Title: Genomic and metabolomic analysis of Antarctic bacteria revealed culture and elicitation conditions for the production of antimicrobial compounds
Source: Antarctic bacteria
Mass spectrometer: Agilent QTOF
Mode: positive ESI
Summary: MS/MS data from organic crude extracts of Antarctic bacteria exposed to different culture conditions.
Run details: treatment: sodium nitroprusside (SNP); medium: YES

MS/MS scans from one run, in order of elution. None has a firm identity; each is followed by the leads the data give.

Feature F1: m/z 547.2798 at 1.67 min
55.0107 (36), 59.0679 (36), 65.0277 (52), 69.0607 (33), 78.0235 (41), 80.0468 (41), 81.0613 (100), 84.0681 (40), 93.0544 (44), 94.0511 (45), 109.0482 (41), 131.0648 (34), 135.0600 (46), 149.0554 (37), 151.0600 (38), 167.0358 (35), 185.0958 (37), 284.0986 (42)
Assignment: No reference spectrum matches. Formula: undetermined. By mass alone: 93.0544 C3H9O3+.

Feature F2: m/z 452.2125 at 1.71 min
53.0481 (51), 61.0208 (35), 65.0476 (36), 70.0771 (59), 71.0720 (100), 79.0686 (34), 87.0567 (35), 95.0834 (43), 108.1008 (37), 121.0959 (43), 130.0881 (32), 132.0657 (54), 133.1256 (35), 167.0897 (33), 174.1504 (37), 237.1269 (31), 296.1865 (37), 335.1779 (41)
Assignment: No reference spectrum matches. Formula: undetermined.

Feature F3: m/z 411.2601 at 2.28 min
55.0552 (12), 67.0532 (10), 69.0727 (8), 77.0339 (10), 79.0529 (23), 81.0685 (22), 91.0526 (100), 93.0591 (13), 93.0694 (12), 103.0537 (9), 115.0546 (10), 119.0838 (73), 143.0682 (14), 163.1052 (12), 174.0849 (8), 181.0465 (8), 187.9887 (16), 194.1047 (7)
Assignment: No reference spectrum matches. Formula: undetermined. By mass alone: 115.0546 C9H7+, 55.0552 C4H7+.

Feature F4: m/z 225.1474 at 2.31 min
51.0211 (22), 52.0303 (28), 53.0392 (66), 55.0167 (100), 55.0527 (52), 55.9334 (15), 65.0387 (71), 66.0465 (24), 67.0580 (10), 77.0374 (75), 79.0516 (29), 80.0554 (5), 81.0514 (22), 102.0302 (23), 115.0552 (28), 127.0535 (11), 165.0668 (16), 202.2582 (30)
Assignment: Best ion formula, uncertain: C13H21O3+. Estimated probability 0.71.
Peak assignments: m/z 51.0211 C4H3+; m/z 53.0392 C4H5+; m/z 55.0167 C3H3O+; m/z 55.0527 C4H7+; m/z 65.0387 C5H5+; m/z 77.0374 C6H5+; m/z 115.0552 C9H7+; m/z 127.0535 C10H7+ (loss of C3H14O3)
